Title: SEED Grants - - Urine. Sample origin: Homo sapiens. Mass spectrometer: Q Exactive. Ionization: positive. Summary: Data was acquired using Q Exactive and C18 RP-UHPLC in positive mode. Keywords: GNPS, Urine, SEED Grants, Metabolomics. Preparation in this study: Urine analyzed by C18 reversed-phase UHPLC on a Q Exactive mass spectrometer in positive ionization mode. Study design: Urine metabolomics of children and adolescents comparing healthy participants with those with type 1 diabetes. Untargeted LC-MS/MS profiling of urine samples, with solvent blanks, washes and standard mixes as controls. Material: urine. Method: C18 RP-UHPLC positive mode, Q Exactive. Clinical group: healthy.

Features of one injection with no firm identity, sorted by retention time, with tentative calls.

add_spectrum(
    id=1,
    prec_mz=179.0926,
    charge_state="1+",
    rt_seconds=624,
    data=[(54.9482,2),(105.0334,100),(137.0823,13,"C6H9N4+ (loss of C2H2O)")]
)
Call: Ion formula probably C8H11N4O+.
Ranked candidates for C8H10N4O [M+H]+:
  N-(diaminomethylideneamino)benzamide, NC(N)=NNC(=O)c1ccccc1: 0.20
  N-[(E)-C-aminocarbonohydrazonoyl]benzamide, NN=C(N)NC(=O)c1ccccc1: 0.08
  something else: 0.72

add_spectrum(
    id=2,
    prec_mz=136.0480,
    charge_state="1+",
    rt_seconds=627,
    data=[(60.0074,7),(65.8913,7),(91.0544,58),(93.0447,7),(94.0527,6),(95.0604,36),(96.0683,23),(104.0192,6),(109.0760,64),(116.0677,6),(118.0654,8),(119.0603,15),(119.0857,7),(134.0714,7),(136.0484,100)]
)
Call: No confident match or formula.

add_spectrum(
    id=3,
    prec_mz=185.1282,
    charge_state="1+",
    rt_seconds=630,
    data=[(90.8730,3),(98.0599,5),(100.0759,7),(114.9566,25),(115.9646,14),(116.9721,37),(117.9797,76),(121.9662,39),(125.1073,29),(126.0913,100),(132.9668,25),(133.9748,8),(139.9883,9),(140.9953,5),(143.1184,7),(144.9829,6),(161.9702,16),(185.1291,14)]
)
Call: Tentatively N-[3-(2-oxopyrrolidin-1-yl)propyl]acetamide, CC(=O)NCCCN1CCCC1=O (C9H16N2O2, [M+H]+). Much of the strong signal is not assigned to this ion.

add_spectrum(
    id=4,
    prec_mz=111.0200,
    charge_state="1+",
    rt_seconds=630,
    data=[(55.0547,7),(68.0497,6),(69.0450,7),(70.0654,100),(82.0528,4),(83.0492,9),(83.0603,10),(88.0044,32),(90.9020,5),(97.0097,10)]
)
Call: Unknown.

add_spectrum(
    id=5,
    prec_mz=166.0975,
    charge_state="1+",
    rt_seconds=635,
    data=[(83.0604,25,"C4H7N2+ (loss of C4H5NO)"),(95.0606,5,"C5H7N2+ (loss of C3H5NO)"),(107.0607,5,"C6H7N2+ (loss of C2H5NO)"),(109.0759,3),(120.0807,4),(122.0712,74,"C6H8N3+ (loss of C2H4O)"),(123.0747,5),(124.0507,3),(124.0869,100,"C6H10N3+ (loss of C2H2O)"),(125.0820,45),(125.1071,2),(133.9186,3),(138.1026,3),(148.0866,18,"C8H10N3+ (loss of H2O)"),(148.8903,2),(149.0822,4),(166.0974,48,"C8H12N3O+ (precursor)")]
)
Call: Likely formula C8H11N3O ([M+H]+, ion C8H12N3O+).
Ranked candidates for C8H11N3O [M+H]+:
  N-[(2-methylpyrimidin-4-yl)methyl]acetamide, CC(=O)NCc1ccnc(C)n1: 0.05
  CC(=O)Cc1cnc(C)nc1N (in silico): 0.05
  Cc1ncc(CCC=O)c(N)n1 (in silico): 0.03
  something else: 0.87

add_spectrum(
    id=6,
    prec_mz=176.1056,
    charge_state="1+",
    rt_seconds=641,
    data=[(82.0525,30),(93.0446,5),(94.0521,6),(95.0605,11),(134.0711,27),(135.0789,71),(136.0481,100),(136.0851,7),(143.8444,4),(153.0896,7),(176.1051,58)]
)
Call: By mass alone: 134.0711 C7H8N3+.

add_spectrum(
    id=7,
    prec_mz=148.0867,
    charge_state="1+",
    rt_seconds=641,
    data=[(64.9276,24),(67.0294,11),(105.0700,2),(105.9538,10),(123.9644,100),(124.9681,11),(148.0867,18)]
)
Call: Ion formula probably C8H10N3+. Much of the strong signal is not assigned to this ion.

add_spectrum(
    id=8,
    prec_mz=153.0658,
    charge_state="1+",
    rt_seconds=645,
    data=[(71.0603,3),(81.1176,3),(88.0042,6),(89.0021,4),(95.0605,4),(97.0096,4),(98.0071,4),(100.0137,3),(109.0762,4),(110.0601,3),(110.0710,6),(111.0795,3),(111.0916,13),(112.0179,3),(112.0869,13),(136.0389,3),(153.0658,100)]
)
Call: Composition C7H9N2O2+; not identified further. A better scan would help confirm this.

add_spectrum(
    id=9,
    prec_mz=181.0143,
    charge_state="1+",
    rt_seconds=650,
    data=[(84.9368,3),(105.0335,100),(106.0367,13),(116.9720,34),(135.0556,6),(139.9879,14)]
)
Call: Likely inorganic or metal-containing ion. A better scan would help confirm this.

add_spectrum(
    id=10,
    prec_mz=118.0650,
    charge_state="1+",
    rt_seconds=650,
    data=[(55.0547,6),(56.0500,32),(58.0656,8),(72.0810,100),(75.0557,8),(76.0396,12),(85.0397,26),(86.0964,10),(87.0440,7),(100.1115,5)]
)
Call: Composition C8H8N+; not identified further. A better scan would help confirm this.

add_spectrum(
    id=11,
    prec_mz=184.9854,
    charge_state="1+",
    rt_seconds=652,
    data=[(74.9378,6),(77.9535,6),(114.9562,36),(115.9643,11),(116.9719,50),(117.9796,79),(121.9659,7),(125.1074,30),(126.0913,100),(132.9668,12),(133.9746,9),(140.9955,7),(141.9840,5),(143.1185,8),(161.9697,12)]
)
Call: Likely inorganic or metal-containing ion.

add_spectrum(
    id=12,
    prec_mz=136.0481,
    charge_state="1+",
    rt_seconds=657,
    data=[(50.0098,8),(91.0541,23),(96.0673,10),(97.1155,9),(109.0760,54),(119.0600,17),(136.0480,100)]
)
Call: Ion formula probably C4H7N3NaO+. Another ion of the same compound would help confirm this.

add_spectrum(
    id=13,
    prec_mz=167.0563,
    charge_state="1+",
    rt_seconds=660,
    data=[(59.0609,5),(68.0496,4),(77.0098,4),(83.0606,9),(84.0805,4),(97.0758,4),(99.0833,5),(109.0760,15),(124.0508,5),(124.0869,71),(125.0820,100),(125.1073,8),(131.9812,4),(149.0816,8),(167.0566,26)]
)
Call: Ion formula probably C6H7N4O2+. A better scan would help confirm this. Much of the strong signal is not assigned to this ion.

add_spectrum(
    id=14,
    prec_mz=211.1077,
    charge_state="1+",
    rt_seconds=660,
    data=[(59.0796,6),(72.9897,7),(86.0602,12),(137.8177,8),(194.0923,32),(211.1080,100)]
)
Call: Composition C10H15N2O3+; not identified further. A better scan would help confirm this.

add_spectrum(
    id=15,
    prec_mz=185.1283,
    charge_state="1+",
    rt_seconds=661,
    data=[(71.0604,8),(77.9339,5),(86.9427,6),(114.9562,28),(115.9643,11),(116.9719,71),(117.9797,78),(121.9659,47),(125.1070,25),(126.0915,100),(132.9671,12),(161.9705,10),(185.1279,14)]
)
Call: Tentatively N-[3-(2-oxopyrrolidin-1-yl)propyl]acetamide, CC(=O)NCCCN1CCCC1=O (C9H16N2O2, [M+H]+). Much of the strong signal is not assigned to this ion.

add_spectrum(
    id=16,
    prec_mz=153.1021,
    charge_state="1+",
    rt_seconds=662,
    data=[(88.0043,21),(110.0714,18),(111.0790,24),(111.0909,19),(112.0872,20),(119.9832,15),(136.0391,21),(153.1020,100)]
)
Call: Ion formula probably C8H13N2O+.
